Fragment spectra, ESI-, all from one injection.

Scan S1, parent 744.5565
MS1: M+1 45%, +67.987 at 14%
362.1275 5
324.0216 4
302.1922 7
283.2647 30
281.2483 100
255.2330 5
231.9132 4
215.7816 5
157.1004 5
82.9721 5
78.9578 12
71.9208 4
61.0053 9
Composition C41H79NO8P-; not identified further. It comes off at 11.4 min.

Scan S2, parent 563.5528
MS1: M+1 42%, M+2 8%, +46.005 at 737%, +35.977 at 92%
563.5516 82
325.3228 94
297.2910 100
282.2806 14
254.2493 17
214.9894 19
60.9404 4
Likely formula C36H72N2O2 ([M-H]-, ion C36H71N2O2-). It comes off at 11.5 min.
Ranked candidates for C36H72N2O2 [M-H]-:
  N-[2-(hexadecanoylamino)ethyl]octadecanamide, CCCCCCCCCCCCCCCCCC(=O)NCCNC(=O)CCCCCCCCCCCCCCC: 46%
  not listed: 54%
Peak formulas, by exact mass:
  563.5516 precursor
  325.3228 C20H41N2O-
  282.2806 C18H36NO-
  254.2493 C16H32NO-

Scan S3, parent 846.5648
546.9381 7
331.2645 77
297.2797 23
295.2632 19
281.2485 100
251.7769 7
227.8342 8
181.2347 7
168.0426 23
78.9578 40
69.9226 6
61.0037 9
Composition C46H82NNaO9P-; not identified further. This ion alone may not settle the call. The spectrum may be mixed. It comes off at 11.5 min.

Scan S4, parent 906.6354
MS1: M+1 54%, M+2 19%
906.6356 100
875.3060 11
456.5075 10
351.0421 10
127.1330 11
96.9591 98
Ion formula probably C48H92NO12S-. It comes off at 11.5 min.

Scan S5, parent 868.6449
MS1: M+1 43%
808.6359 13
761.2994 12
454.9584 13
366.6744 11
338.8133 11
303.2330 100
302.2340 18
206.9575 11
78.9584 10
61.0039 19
Ion formula probably C49H91NO9P-. This ion alone may not settle the call. It comes off at 11.5 min.
Peak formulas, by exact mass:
  303.2330 C20H31O2-
  302.2340 C16H32NO4-
  206.9575 C4H2NO7P-•
  78.9584 O3P-

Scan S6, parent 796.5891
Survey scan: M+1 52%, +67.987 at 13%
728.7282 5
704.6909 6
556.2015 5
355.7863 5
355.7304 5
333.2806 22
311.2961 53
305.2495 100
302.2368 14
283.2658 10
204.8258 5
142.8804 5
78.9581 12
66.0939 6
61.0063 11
Tentatively the lipid PE 40:3 (C45H84NO8P, [M-H]-). This scan alone may not settle the call. It comes off at 11.6 min.
Peak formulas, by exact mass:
  333.2806 C22H37O2-
  311.2961 C20H39O2-
  305.2495 C20H33O2-
  283.2658 C18H35O2-

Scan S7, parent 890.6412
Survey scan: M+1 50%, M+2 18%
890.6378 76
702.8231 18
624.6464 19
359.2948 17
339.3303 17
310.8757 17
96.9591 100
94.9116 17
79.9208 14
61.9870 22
Ion formula probably C48H92NO11S-. It comes off at 11.6 min.

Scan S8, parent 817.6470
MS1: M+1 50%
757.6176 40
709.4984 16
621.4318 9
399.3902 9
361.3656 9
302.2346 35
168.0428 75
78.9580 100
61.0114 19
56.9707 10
Composition C45H90N2O8P-; not identified further. This scan alone may not settle the call. It comes off at 11.6 min.

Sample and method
Source: Mus musculus
Instrument: Thermo Q Exactive HF-X Orbitrap
This injection: extract: water/methanol/MTBE liquid-liquid partition; genotype: wild type; strain: C57BL/6J; material: liver; method: reversed phase C18 lipidomics, positive/negative switching; experimental factor(s): p53 +/+
Project: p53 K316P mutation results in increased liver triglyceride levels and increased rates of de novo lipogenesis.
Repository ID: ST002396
